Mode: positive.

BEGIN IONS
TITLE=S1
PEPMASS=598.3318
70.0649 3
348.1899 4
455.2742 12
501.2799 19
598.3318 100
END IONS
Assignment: [M+Na]+ of C28H45N7O6; a weak lead is CC(C)CC(NC(=O)C1CCCN1C(=O)C(CC(C)C)NC(=O)C(N)Cc1cnc[nH]1)C(=O)N1CCCC1C(=O)O or something close to it. tR 294 s.
Annotated peaks: 598.3318 C28H45N7NaO6+ precursor | 70.0649 C4H8N+
Ranked candidates for C28H45N7O6 [M+Na]+: CC(C)CC(NC(=O)C1CCCN1C(=O)C(CC(C)C)NC(=O)C(N)Cc1cnc[nH]1)C(=O)N1CCCC1C(=O)O (13%) | not listed (87%)

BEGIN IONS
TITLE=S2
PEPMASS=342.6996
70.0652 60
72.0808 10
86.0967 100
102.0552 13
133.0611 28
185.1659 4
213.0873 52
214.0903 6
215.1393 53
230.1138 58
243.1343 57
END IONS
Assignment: Low-mass fragments fit 102.0552 C4H8NO2+, 86.0967 C5H12N+, 72.0808 C4H10N+, 70.0652 C4H8N+. Commonly read as 86.0967 (leucine or isoleucine immonium), 70.0652 (proline immonium), though other structures fit. tR 295 s.

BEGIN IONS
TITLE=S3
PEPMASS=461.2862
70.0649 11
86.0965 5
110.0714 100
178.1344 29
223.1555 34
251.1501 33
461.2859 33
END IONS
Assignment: Low-mass fragments fit 70.0649 C4H8N+. Candidate ion formulas, none certain: C22H41N2O8+ (score 0.11, explains 100%). tR 301 s.

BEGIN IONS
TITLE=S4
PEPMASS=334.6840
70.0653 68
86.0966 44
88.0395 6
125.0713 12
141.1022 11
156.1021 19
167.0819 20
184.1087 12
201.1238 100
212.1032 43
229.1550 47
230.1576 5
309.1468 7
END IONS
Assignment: Low-mass fragments fit 88.0395 C3H6NO2+, 86.0966 C5H12N+, 70.0653 C4H8N+. Commonly read as 86.0966 (leucine or isoleucine immonium), 70.0653 (proline immonium), though other structures fit. tR 308 s.

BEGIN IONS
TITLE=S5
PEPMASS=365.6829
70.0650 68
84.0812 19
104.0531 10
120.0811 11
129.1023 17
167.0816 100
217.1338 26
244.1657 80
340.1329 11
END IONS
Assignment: Low-mass fragments fit 84.0812 C5H10N+, 70.0650 C4H8N+. Commonly read as 84.0812 (lysine or pipecolate immonium), 70.0650 (proline immonium), though other structures fit. tR 320 s.

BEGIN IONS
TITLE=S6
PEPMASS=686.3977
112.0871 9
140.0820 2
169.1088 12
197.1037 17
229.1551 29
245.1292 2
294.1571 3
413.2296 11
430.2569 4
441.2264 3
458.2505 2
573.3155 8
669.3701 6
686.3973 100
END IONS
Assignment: [M+H]+ of C33H51N9O7; a weak lead is CCC(C)C(NC(=O)C1CCCN1C(=O)C(Cc1ccccc1)NC(=O)C1CCCN1C(=O)CNC(=O)C(N)CCCNC(=N)N)C(=O)O or something close to it. Likely class: Polypeptides. tR 320 s.
Annotated peaks: 686.3973 C33H52N9O7+ precursor | 669.3701 C33H49N8O7+ (loss of NH3) | 229.1551 C11H21N2O3+ | 169.1088 C7H13N4O+ | 140.0820 C6H10N3O+ | 112.0871 C5H10N3+
Ranked candidates for C33H51N9O7 [M+H]+: CCC(C)C(NC(=O)C1CCCN1C(=O)C(Cc1ccccc1)NC(=O)C1CCCN1C(=O)CNC(=O)C(N)CCCNC(=N)N)C(=O)O (66%) | not listed (34%)

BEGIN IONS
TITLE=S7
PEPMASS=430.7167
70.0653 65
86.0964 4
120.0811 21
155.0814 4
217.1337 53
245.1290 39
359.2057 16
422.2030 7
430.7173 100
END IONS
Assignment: Low-mass fragments fit 120.0811 C8H10N+, 86.0964 C5H12N+, 70.0653 C4H8N+. Commonly read as 120.0811 (phenylalanine immonium), 70.0653 (proline immonium), though other structures fit. tR 325 s.

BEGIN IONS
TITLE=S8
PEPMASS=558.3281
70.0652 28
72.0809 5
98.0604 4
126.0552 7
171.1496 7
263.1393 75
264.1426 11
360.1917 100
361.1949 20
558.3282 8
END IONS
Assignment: [M+H]+ of C29H43N5O6; probably CC(C)C(N)C(=O)NC(C(=O)N1CCCC1C(=O)N1CCCC1C(=O)NC(Cc1ccccc1)C(=O)O)C(C)C or a near isomer. tR 327 s.
Annotated peaks: 558.3282 C29H44N5O6+ precursor | 263.1393 C14H19N2O3+ | 171.1496 C9H19N2O+ | 126.0552 C6H8NO2+ | 98.0604 C5H8NO+ | 72.0809 C4H10N+ | 70.0652 C4H8N+
Ranked candidates for C29H43N5O6 [M+H]+: CC(C)C(N)C(=O)NC(C(=O)N1CCCC1C(=O)N1CCCC1C(=O)NC(Cc1ccccc1)C(=O)O)C(C)C (79%) | not listed (21%)

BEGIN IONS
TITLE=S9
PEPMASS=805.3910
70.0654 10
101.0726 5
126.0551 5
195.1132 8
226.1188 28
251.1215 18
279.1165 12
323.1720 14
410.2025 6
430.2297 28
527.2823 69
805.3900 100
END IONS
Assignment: C37H57N8O10S+; most likely C37H56N8O10S as [M+H]+. No structure assigned. tR 329 s.
Annotated peaks: 805.3900 C37H57N8O10S+ precursor | 226.1188 C10H16N3O3+ | 126.0551 C6H8NO2+ | 101.0726 C4H9N2O+ | 70.0654 C4H8N+
Ranked candidates for C37H56N8O10S [M+H]+: CSCCC(N)C(=O)NC(Cc1ccccc1)C(=O)N1CCCC1C(=O)N1CCCC1C(=O)NC(CCC(N)=O)C(=O)NC(CO)C(=O)NC(C(=O)O)C(C)C (in silico) (10%) | not listed (90%)

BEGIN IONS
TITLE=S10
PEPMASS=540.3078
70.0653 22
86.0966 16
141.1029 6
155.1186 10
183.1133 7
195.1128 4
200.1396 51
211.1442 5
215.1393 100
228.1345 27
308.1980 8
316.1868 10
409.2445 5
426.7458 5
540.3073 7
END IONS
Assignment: Low-mass fragments fit 86.0966 C5H12N+, 70.0653 C4H8N+. Commonly read as 86.0966 (leucine or isoleucine immonium), 70.0653 (proline immonium), though other structures fit. tR 331 s.

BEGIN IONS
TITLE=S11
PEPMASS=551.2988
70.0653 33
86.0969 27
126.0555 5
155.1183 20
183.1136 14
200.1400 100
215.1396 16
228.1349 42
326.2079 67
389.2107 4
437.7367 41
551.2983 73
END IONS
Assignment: Low-mass fragments fit 86.0969 C5H12N+, 70.0653 C4H8N+. Commonly read as 86.0969 (leucine or isoleucine immonium), 70.0653 (proline immonium), though other structures fit. tR 333 s.

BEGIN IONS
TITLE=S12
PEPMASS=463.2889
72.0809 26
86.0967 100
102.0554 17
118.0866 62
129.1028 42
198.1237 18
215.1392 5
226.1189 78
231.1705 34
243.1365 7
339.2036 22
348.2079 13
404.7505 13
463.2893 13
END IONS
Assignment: Low-mass fragments fit 118.0866 C5H12NO2+, 102.0554 C4H8NO2+, 86.0967 C5H12N+, 72.0809 C4H10N+. Commonly read as 86.0967 (leucine or isoleucine immonium), though other structures fit. tR 334 s.

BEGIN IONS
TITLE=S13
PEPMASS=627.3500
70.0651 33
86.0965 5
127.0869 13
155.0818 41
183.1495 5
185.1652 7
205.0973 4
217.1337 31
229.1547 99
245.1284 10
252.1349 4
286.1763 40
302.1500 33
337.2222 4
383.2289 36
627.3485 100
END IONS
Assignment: [M+H]+ of C32H46N6O7; a weak lead is Isoleucine, L-prolyl-phenylalanyl-prolylglycyl-prolyl-, CCC(C)C(NC(=O)C1CCCN1C(=O)CNC(=O)C1CCCN1C(=O)C(Cc1ccccc1)NC(=O)C1CCCN1)C(=O)O or something close to it. Likely class: Polypeptides. tR 337 s.
Annotated peaks: 627.3485 C32H47N6O7+ precursor | 302.1500 C16H20N3O3+ | 286.1763 C13H24N3O4+ | 252.1349 C12H18N3O3+ | 245.1284 C14H17N2O2+ | 229.1547 C11H21N2O3+ | 217.1337 C13H17N2O+ | 205.0973 C11H13N2O2+ | 185.1652 C10H21N2O+ | 183.1495 C10H19N2O+ | 155.0818 C7H11N2O2+ | 127.0869 C6H11N2O+ | 86.0965 C5H12N+ | 70.0651 C4H8N+
Ranked candidates for C32H46N6O7 [M+H]+: Isoleucine, L-prolyl-phenylalanyl-prolylglycyl-prolyl-, CCC(C)C(NC(=O)C1CCCN1C(=O)CNC(=O)C1CCCN1C(=O)C(Cc1ccccc1)NC(=O)C1CCCN1)C(=O)O (70%) | CC(C)CC(NC(=O)C1CCCN1C(=O)CNC(=O)C1CCCN1C(=O)C(Cc1ccccc1)NC(=O)C1CCCN1)C(=O)O (in silico) (3%) | not listed (27%)

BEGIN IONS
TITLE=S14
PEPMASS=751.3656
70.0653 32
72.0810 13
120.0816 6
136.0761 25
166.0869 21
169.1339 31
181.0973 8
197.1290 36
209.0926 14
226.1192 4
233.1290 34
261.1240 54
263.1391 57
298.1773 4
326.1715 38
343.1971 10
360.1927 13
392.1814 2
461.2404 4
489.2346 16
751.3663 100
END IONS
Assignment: [M+H]+ of C38H50N6O10; probably CC(C)C(NC(=O)C1CCCN1C(=O)C(N)Cc1ccc(O)cc1)C(=O)NC(CCC(=O)O)C(=O)N1CCCC1C(=O)NC(Cc1ccccc1)C(=O)O or a near isomer. tR 340 s.
Annotated peaks: 751.3663 C38H51N6O10+ precursor | 263.1391 C14H19N2O3+ | 261.1240 C14H17N2O3+ | 233.1290 C13H17N2O2+ | 226.1192 C10H16N3O3+ | 209.0926 C10H13N2O3+ | 197.1290 C10H17N2O2+ | 181.0973 C9H13N2O2+ | 169.1339 C9H17N2O+ | 166.0869 C9H12NO2+ | 136.0761 C8H10NO+ | 120.0816 C8H10N+ | 72.0810 C4H10N+ | 70.0653 C4H8N+
Ranked candidates for C38H50N6O10 [M+H]+: CC(C)C(NC(=O)C1CCCN1C(=O)C(N)Cc1ccc(O)cc1)C(=O)NC(CCC(=O)O)C(=O)N1CCCC1C(=O)NC(Cc1ccccc1)C(=O)O (71%) | CC(C)C(NC(=O)C(N)Cc1ccc(O)cc1)C(=O)N1CCCC1C(=O)NC(CCC(=O)O)C(=O)N1CCCC1C(=O)NC(Cc1ccccc1)C(=O)O (4%) | not listed (25%)

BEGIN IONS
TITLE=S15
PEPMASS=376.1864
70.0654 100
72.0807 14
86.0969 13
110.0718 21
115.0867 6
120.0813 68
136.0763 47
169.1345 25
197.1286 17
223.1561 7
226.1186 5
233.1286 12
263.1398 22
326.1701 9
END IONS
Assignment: C19H26N3O5+; most likely C19H25N3O5 as [M+H]+. No structure assigned. tR 340 s.
Annotated peaks: 326.1701 C15H24N3O5+ (loss of C4H2) | 263.1398 C14H19N2O3+ (loss of C5H7NO2) | 233.1286 C13H17N2O2+ (loss of C6H9NO3) | 226.1186 C10H16N3O3+ (loss of C9H10O2) | 197.1286 C10H17N2O2+ (loss of C9H9NO3) | 169.1345 C9H17N2O+ | 136.0763 C8H10NO+ | 120.0813 C8H10N+ | 115.0867 C5H11N2O+ | 110.0718 C5H8N3+ | 86.0969 C5H12N+ | 72.0807 C4H10N+ | 70.0654 C4H8N+

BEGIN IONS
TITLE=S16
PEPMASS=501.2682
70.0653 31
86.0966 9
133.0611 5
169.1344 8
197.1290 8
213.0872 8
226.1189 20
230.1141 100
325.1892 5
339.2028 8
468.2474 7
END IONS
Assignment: C21H37N6O8+; most likely C21H36N6O8 as [M+H]+. No structure assigned. tR 340 s.
Annotated peaks: 230.1141 C9H16N3O4+ | 226.1189 C10H16N3O3+ | 197.1290 C10H17N2O2+ | 169.1344 C9H17N2O+ | 133.0611 C4H9N2O3+ | 86.0966 C5H12N+ | 70.0653 C4H8N+

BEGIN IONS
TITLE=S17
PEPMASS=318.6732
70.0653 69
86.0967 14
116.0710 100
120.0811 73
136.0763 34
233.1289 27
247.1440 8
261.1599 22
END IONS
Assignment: Low-mass fragments fit 116.0710 C5H10NO2+, 86.0967 C5H12N+, 70.0653 C4H8N+. Commonly read as 70.0653 (proline immonium), though other structures fit. tR 346 s.

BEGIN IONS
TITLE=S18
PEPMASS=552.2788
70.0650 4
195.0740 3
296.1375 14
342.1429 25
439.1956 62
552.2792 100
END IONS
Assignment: [M+Na]+ of C27H39N5O6; a weak lead is CC(C)CC(NC(=O)C1CCCN1C(=O)C(Cc1ccccc1)NC(=O)C1CCCN1C(=O)CN)C(=O)O or something close to it. tR 349 s.
Annotated peaks: 552.2792 C27H39N5NaO6+ precursor | 70.0650 C4H8N+
Ranked candidates for C27H39N5O6 [M+Na]+: CCC(C)C(NC(=O)C1CCCN1C(=O)C(Cc1ccccc1)NC(=O)C1CCCN1C(=O)CN)C(=O)O (30%) | CC(C)CC(NC(=O)C1CCCN1C(=O)C(Cc1ccccc1)NC(=O)C1CCCN1C(=O)CN)C(=O)O (19%) | not listed (51%)

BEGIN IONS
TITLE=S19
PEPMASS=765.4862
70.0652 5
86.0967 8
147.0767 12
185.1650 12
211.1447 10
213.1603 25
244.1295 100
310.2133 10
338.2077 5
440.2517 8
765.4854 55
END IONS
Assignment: C37H65N8O9+; most likely C37H64N8O9 as [M+H]+. No structure assigned. tR 349 s.
Annotated peaks: 765.4854 C37H65N8O9+ precursor | 213.1603 C11H21N2O2+ | 211.1447 C11H19N2O2+ | 185.1650 C10H21N2O+ | 147.0767 C5H11N2O3+ | 86.0967 C5H12N+ | 70.0652 C4H8N+

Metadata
Sample origin: Burkholderia cenocepacia
Instrument: impact II
Time: 24 h
Extract: C18 solid-phase extraction
Treatment: vehicle (DMSO)
Medium: LB
Strain: J2315
Study: Burkholderia trimethoprim SCFM2vsLB
Tags: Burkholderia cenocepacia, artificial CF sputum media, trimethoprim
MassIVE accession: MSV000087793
